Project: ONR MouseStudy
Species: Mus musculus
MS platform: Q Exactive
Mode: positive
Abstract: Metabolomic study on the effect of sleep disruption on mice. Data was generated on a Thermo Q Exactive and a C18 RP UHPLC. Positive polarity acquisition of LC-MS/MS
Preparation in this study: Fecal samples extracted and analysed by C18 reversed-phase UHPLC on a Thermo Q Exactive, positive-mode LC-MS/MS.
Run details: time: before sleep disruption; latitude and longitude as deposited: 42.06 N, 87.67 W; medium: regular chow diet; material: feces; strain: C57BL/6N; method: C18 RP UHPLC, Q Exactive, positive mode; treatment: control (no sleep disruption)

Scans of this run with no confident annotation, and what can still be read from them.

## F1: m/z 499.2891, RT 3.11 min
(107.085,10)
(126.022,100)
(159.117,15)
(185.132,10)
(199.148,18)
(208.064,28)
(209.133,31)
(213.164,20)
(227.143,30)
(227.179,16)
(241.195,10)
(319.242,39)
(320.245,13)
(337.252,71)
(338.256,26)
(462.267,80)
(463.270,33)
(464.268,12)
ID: Fragments with one fitting formula: 159.117 C12H15+, 107.085 C8H11+.

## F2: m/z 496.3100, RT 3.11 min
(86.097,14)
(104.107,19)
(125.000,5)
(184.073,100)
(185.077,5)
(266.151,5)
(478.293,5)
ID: Fragments with one fitting formula: 104.107 C5H14NO+, 86.097 C5H12N+. Possible markers: 104.107 (choline).

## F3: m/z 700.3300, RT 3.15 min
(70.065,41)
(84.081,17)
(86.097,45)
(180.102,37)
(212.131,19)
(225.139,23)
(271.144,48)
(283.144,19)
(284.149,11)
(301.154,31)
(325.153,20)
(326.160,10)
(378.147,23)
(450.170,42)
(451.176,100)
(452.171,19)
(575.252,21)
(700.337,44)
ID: Fragments with one fitting formula: 86.097 C5H12N+, 84.081 C5H10N+, 70.065 C4H8N+. Possible markers: 86.097 (leucine or isoleucine immonium), 84.081 (lysine or pipecolate immonium), 70.065 (proline immonium).

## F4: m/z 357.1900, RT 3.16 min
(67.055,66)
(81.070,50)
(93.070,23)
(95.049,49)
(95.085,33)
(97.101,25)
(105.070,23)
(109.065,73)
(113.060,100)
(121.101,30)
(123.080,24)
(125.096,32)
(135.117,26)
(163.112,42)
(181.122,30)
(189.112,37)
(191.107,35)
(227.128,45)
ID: Fragments with one fitting formula: 135.117 C10H15+, 105.070 C8H9+, 97.101 C7H13+, 95.085 C7H11+, 93.070 C7H9+, 81.070 C6H9+, 67.055 C5H7+.

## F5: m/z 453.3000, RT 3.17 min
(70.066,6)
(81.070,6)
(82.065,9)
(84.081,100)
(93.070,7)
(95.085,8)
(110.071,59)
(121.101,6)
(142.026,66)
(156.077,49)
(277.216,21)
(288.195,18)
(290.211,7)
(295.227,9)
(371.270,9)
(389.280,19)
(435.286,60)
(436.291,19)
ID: Fragments with one fitting formula: 95.085 C7H11+, 93.070 C7H9+, 84.081 C5H10N+, 82.065 C5H8N+, 81.070 C6H9+, 70.066 C4H8N+. Possible markers: 84.081 (lysine or pipecolate immonium).

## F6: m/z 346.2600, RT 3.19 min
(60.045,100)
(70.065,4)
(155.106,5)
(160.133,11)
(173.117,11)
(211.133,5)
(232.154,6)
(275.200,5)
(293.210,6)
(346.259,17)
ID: Best ion formula, uncertain: C18H36NO5+. This scan alone may not settle the call.
Peak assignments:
346.259 = C18H36NO5+ precursor
293.210 = C18H29O3+ (loss of 2 H2O + NH3)
275.200 = C18H27O2+ (loss of H9NO3)
232.154 = C11H22NO4+
173.117 = C9H17O3+
160.133 = C8H18NO2+
155.106 = C9H15O2+

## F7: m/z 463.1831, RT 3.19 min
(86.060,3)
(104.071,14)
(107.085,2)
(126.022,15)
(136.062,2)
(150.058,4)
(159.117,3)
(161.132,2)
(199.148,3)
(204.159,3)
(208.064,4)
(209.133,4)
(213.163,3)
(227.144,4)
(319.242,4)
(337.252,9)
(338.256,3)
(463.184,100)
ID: Fragments with one fitting formula: 161.132 C12H17+, 159.117 C12H15+, 107.085 C8H11+, 104.071 C4H10NO2+, 86.060 C4H8NO+.

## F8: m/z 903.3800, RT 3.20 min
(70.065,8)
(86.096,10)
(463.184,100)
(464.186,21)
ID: Likely Diferuloyl putrescine, COc1cc(C=CC(=O)NCCCCNC(=O)C=Cc2ccc(O)c(OC)c2)ccc1O (C24H28N2O6, [2M+Na]+). This ion alone may not settle the call.
Peak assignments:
86.096 = C5H12N+
70.065 = C4H8N+

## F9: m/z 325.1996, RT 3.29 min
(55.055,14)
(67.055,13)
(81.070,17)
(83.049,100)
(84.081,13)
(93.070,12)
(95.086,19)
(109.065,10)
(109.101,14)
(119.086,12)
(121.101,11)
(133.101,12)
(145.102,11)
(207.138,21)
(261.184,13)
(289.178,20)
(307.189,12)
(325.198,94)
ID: Precursor loses H2O to 307.189, 2 H2O to 289.178, CH2O2 + H2O to 261.184. Fragments with one fitting formula: 145.102 C11H13+, 133.101 C10H13+, 119.086 C9H11+, 109.101 C8H13+, 95.086 C7H11+, 93.070 C7H9+, 84.081 C5H10N+, 81.070 C6H9+, 67.055 C5H7+, 55.055 C4H7+.

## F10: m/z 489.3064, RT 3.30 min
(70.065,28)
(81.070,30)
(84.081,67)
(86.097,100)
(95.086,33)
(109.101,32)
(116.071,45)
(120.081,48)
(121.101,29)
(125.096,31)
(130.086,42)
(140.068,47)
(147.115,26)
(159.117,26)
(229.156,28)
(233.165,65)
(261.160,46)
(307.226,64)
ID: Likely formula C26H40N4O5 ([M+H]+, ion C26H41N4O5+). Likely class: Polypeptides. This scan alone may not settle the call.
Candidates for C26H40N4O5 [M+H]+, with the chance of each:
CCC(C)C(N)C(=O)NC(Cc1ccccc1)C(=O)NC(C(=O)N1CCCC1C(=O)O)C(C)CC (in silico): 0.07
CCC(C)C(N)C(=O)NC(Cc1ccccc1)C(=O)NC(CC(C)C)C(=O)N1CCCC1C(=O)O (in silico): 0.03
something else: 0.90
Peak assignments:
307.226 = C19H31O3+
261.160 = C15H21N2O2+
233.165 = C14H21N2O+
229.156 = C11H21N2O3+
159.117 = C12H15+
130.086 = C6H12NO2+
125.096 = C8H13O+
120.081 = C8H10N+
116.071 = C5H10NO2+
109.101 = C8H13+
95.086 = C7H11+
86.097 = C5H12N+
84.081 = C5H10N+
81.070 = C6H9+
70.065 = C4H8N+

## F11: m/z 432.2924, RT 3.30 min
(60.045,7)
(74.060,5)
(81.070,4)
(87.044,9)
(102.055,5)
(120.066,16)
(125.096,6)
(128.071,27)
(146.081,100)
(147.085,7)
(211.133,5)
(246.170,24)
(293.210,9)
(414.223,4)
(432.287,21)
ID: Formula candidates: C22H42NO7+ (87% of fragment height); C20H43NNaO7+ (92% of fragment height). The first would be C22H41NO7 as [M+H]+. If C22H42NO7+: assigned ions: 246.170 C12H24NO4+, 211.133 C12H19O3+, 146.081 C6H12NO3+, 128.071 C6H10NO2+, 125.096 C8H13O+, 120.066 C4H10NO3+, 102.055 C4H8NO2+, 87.044 C4H7O2+, 81.070 C6H9+, 74.060 C3H8NO+, 60.045 C2H6NO+.

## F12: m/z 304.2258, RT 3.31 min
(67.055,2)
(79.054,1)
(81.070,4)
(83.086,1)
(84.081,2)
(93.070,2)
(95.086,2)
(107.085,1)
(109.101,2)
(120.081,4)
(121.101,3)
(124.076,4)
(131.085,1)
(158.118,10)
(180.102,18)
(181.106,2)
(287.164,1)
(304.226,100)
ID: Best ion formula, uncertain: C19H30NO2+.
Peak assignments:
304.226 = C19H30NO2+ precursor
180.102 = C10H14NO2+
158.118 = C8H16NO2+
131.085 = C10H11+
124.076 = C7H10NO+
120.081 = C8H10N+
109.101 = C8H13+
107.085 = C8H11+
95.086 = C7H11+
93.070 = C7H9+
84.081 = C5H10N+
83.086 = C6H11+
81.070 = C6H9+
79.054 = C6H7+
67.055 = C5H7+

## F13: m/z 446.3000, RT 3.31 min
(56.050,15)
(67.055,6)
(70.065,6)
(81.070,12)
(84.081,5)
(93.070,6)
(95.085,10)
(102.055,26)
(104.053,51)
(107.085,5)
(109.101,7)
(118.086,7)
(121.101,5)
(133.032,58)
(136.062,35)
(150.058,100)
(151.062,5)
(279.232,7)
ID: Fragments with one fitting formula: 118.086 C5H12NO2+, 109.101 C8H13+, 107.085 C8H11+, 102.055 C4H8NO2+, 95.085 C7H11+, 93.070 C7H9+, 84.081 C5H10N+, 81.070 C6H9+, 70.065 C4H8N+, 67.055 C5H7+, 56.050 C3H6N+.

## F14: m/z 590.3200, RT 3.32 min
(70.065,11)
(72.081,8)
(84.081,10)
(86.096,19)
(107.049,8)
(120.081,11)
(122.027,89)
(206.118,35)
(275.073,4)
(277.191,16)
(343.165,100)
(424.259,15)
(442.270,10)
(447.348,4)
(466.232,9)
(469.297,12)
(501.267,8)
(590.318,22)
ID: Formula candidates: C30H50NNaO7P+ (97% of fragment height). Fragments with one fitting formula: 120.081 C8H10N+, 86.096 C5H12N+, 84.081 C5H10N+, 72.081 C4H10N+, 70.065 C4H8N+. Possible markers: 86.096 (leucine or isoleucine immonium).

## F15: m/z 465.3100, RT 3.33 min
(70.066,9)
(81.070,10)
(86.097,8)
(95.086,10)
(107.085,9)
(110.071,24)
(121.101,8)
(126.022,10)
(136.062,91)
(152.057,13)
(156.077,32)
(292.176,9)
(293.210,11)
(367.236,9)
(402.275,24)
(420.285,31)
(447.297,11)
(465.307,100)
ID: Precursor loses H2O to 447.297. Fragments with one fitting formula: 107.085 C8H11+, 95.086 C7H11+, 86.097 C5H12N+, 81.070 C6H9+, 70.066 C4H8N+.
